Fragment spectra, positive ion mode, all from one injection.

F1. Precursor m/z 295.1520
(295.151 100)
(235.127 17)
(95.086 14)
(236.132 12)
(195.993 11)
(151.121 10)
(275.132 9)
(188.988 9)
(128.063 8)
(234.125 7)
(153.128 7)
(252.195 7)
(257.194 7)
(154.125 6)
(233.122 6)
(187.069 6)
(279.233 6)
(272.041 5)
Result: Ion formula C14H24NaO5+; adduct and structure open. A better scan would help confirm this. RT = 4.4 min

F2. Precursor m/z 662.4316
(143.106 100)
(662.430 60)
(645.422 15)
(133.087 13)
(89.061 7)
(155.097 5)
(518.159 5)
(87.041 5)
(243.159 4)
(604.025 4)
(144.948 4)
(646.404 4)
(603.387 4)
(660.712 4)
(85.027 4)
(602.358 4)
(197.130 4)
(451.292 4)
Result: Ion formula probably C30H64NO14+. (p = 0.88). RT = 4.4 min.
Peak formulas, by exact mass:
  m/z 143.106 C8H15O2+
  m/z 243.159 C13H23O4+
  m/z 662.430 C30H64NO14+ precursor

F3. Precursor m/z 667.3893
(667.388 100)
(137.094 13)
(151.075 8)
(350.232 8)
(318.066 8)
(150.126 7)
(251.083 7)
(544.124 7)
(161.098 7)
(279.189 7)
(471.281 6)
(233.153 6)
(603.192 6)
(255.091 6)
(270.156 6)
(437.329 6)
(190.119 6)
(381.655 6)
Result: Ion formula probably C30H60NaO14+. Another ion of the same compound would help confirm this. RT = 4.4 min

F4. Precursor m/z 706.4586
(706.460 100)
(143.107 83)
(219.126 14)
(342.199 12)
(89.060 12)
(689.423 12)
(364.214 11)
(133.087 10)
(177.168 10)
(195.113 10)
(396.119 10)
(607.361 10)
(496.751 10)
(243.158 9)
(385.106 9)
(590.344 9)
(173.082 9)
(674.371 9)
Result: Ion formula probably C32H68NO15+. A better scan would help confirm this. (p = 0.77). RT = 4.4 min.
Peak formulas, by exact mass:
  m/z 89.060 C4H9O2+
  m/z 143.107 C8H15O2+
  m/z 173.082 C11H11NO+•
  m/z 219.126 C13H17NO2+•
  m/z 243.158 C13H23O4+
  m/z 342.199 C25H26O+•
  m/z 706.460 C32H68NO15+ precursor

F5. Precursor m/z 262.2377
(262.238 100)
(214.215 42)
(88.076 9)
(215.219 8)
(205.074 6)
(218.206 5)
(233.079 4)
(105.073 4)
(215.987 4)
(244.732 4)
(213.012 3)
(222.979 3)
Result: Ion formula probably C14H32NO3+. A better scan would help confirm this. RT = 4.4 min

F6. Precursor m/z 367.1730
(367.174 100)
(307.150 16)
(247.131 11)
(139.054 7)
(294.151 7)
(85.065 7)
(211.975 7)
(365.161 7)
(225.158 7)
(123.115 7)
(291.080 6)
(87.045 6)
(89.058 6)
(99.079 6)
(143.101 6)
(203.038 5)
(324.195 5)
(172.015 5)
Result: Ion formula probably C17H28NaO7+. RT = 4.4 min

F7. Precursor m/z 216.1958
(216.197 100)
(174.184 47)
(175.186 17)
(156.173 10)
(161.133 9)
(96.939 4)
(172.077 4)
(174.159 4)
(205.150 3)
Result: Likely formula C12H25NO2 ([M+H]+, ion C12H26NO2+). A better scan would help confirm this. (p = 0.91). RT = 4.5 min.
Peak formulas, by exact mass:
  m/z 174.184 C10H24NO+ (C2H2O lost)
  m/z 216.197 C12H26NO2+ precursor
Possible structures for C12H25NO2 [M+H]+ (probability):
  9% CC(=O)NCCCCCCCCCCO (in silico)
  5% CCCCCCCCN(CCO)C(C)=O (in silico)
  86% none of these

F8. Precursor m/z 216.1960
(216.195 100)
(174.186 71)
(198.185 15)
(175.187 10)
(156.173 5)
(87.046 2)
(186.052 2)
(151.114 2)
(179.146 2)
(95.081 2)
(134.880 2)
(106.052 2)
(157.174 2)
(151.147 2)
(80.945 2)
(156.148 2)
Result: Ion formula C12H26NO2+; adduct and structure open. A better scan would help confirm this. RT = 4.5 min

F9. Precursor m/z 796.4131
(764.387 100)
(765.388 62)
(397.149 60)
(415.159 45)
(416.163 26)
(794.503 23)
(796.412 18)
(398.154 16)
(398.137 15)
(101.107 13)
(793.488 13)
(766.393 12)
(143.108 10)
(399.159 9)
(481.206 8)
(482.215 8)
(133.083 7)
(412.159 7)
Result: Precursor loses CH4O to 764.387. By mass alone: 101.107 C5H13N2+. RT = 4.5 min

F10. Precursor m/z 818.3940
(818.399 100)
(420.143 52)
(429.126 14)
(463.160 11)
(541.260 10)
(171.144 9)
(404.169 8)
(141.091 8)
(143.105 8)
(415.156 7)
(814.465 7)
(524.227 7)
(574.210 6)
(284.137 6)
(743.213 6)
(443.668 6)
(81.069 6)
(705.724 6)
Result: By mass alone: 141.091 C8H13O2+, 81.069 C6H9+. RT = 4.5 min

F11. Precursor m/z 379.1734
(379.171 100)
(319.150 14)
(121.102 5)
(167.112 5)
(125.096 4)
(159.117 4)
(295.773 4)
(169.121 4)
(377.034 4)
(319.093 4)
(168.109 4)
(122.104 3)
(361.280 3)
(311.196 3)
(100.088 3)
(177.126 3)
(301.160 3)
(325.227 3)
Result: Ion formula probably C18H28NaO7+. A better scan would help confirm this. RT = 4.5 min

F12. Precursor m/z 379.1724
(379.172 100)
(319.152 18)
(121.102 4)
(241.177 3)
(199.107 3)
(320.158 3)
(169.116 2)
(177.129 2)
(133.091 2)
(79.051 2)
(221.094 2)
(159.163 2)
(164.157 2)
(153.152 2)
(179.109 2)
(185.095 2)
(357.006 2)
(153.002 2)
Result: Ion formula probably C18H28NaO7+. RT = 4.5 min

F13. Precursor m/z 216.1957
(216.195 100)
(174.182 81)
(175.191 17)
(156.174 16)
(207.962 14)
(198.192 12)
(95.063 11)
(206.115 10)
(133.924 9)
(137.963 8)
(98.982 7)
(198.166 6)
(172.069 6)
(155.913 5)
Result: Ion formula probably C12H26NO2+. Much of the strong signal is not assigned to this ion. RT = 4.5 min

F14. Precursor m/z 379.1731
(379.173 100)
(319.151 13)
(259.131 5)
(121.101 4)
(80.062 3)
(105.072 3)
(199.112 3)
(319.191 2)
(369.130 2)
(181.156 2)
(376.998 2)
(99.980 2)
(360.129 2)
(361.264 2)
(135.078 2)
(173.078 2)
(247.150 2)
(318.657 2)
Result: Ion formula probably C18H28NaO7+. (p = 0.57). RT = 4.5 min.
Peak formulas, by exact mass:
  m/z 121.101 C9H13+
  m/z 135.078 C7H12NaO+
  m/z 173.078 C6H14NaO4+
  m/z 181.156 C10H22NaO+
  m/z 199.112 C14H15O+
  m/z 319.151 C16H24NaO5+ (C2H4O2 lost)
  m/z 379.173 C18H28NaO7+ precursor

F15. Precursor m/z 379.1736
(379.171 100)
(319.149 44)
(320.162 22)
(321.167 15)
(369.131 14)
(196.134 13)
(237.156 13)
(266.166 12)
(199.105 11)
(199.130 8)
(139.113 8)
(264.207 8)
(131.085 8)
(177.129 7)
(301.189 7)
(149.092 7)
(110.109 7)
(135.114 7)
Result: Ion formula C18H28NaO7+; adduct and structure open. A better scan would help confirm this. RT = 4.5 min

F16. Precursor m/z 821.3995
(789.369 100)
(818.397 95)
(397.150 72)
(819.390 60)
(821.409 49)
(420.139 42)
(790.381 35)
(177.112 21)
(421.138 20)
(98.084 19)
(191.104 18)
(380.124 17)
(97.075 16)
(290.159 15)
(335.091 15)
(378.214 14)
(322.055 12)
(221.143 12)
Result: Precursor loses CH4O to 789.369. RT = 4.6 min

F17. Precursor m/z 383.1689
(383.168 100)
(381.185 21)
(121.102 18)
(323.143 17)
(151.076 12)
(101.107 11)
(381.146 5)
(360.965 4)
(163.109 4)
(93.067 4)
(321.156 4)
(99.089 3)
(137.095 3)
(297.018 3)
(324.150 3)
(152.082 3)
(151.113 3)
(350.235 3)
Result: Ion formula probably C17H28NaO8+. A better scan would help confirm this. RT = 4.6 min

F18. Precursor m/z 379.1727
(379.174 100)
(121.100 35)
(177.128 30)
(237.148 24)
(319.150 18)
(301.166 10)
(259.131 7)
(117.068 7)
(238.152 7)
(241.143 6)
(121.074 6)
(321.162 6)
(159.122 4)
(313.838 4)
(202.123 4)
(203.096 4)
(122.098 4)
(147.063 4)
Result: Ion formula probably C18H28NaO7+. RT = 4.6 min

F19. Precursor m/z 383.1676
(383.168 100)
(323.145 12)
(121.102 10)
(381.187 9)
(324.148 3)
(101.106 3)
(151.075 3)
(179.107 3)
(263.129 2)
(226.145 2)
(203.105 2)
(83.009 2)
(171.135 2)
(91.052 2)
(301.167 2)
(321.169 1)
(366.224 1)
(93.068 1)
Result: Ion formula probably C17H28NaO8+. (p = 0.86). RT = 4.6 min.
Peak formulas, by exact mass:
  m/z 121.102 C9H13+
  m/z 151.075 C9H11O2+
  m/z 179.107 C11H15O2+
  m/z 203.105 C11H16NaO2+
  m/z 323.145 C15H24NaO6+ (C2H4O2 lost)
  m/z 383.168 C17H28NaO8+ precursor

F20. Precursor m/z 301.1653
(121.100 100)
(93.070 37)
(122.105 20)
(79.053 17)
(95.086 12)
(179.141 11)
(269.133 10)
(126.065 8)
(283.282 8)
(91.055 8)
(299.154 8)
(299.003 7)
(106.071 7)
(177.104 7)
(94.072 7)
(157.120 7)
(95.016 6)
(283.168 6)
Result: Ion formula probably C15H25O6+. RT = 4.6 min

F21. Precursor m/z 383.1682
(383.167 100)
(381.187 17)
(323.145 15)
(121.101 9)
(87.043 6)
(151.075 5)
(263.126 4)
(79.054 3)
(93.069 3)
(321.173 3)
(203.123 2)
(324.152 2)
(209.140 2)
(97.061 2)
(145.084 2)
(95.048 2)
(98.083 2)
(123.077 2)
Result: Ion formula probably C17H28NaO8+. (p = 0.72). RT = 4.6 min.
Peak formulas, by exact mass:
  m/z 79.054 C6H7+
  m/z 87.043 C4H7O2+
  m/z 93.069 C7H9+
  m/z 95.048 C6H7O+
  m/z 121.101 C9H13+
  m/z 123.077 C6H12NaO+
  m/z 151.075 C9H11O2+
  m/z 323.145 C15H24NaO6+ (C2H4O2 lost)
  m/z 383.167 C17H28NaO8+ precursor

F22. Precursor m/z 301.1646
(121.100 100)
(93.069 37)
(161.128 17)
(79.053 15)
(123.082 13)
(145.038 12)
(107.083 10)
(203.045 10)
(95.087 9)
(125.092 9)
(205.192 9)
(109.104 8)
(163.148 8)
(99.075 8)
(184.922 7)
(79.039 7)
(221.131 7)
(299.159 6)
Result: Ion formula C15H25O6+; adduct and structure open. A better scan would help confirm this. Much of the strong signal is not assigned to this ion. RT = 4.6 min

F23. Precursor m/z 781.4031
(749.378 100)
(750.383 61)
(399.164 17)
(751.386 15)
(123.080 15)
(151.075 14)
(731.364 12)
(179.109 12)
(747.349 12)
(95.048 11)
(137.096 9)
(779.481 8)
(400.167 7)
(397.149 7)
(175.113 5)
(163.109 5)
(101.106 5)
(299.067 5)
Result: [M+H]+ of C41H56N4O11; best candidate, uncertain: 25-O-Desacetyl rifabutin, COC1C=COC2(C)Oc3c(C)c(O)c4c(O)c(c(C=NN5CCN(C)CC5)c(O)c4c3C2=O)NC(=O)C(C)=CC=CC(C)C(O)C(C)C(O)C(C)C(O)C1C. (p = 0.64). RT = 4.7 min.
Peak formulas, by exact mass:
  m/z 95.048 C4H5N3+•
  m/z 123.080 C8H11O+
  m/z 137.096 C9H13O+
  m/z 151.075 C9H11O2+
  m/z 299.067 C15H11N2O5+
  m/z 731.364 C40H51N4O9+ (CH6O2 lost)
  m/z 749.378 C40H53N4O10+ (CH4O lost)
  m/z 750.383 C40H54N4O10+•
Possible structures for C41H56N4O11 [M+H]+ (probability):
  64% 25-O-Desacetyl rifabutin, COC1C=COC2(C)Oc3c(C)c(O)c4c(O)c(c(C=NN5CCN(C)CC5)c(O)c4c3C2=O)NC(=O)C(C)=CC=CC(C)C(O)C(C)C(O)C(C)C(O)C1C
  36% none of these

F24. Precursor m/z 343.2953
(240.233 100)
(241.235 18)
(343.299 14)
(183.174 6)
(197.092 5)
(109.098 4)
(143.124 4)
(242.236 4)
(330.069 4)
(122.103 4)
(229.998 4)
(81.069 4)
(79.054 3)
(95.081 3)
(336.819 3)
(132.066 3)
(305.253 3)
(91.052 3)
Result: Ion formula C19H39N2O3+; adduct and structure open. Likely class: Carboxylic acids and derivatives. A better scan would help confirm this. (p = 0.98). RT = 4.7 min.
Peak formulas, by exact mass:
  m/z 183.174 C12H23O+
  m/z 240.233 C15H30NO+
  m/z 343.299 C19H39N2O3+ precursor

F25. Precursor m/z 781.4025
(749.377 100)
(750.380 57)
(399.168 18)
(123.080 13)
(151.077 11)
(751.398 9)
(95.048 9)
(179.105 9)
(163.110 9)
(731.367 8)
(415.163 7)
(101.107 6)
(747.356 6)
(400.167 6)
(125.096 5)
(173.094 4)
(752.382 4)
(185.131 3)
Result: [M+H]+ of C41H56N4O11; best candidate, uncertain: 25-O-Desacetyl rifabutin, COC1C=COC2(C)Oc3c(C)c(O)c4c(O)c(c(C=NN5CCN(C)CC5)c(O)c4c3C2=O)NC(=O)C(C)=CC=CC(C)C(O)C(C)C(O)C(C)C(O)C1C. (p = 0.65). RT = 4.7 min.
Peak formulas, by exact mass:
  m/z 101.107 C5H13N2+
  m/z 123.080 C8H11O+
  m/z 125.096 C8H13O+
  m/z 731.367 C40H51N4O9+ (CH6O2 lost)
  m/z 747.356 C40H51N4O10+ (CH6O lost)
  m/z 749.377 C40H53N4O10+ (CH4O lost)
  m/z 750.380 C40H54N4O10+•
Possible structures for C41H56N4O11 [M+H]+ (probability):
  65% 25-O-Desacetyl rifabutin, COC1C=COC2(C)Oc3c(C)c(O)c4c(O)c(c(C=NN5CCN(C)CC5)c(O)c4c3C2=O)NC(=O)C(C)=CC=CC(C)C(O)C(C)C(O)C(C)C(O)C1C
  35% none of these

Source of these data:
Sample origin: Homo sapiens
Acquired on: maXis impact HD
Preparation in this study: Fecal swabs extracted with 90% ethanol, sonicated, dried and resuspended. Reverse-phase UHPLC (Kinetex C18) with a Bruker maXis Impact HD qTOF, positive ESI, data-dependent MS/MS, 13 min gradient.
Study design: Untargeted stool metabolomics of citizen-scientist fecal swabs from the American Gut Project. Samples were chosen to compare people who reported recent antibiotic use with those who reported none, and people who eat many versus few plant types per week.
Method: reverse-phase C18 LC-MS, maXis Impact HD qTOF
Extract: 90% ethanol-water
Material: stool (fecal swab)
Dataset: American Gut Phase 1 - Metabolomics
Tags: human, stool, fecal, metabolome
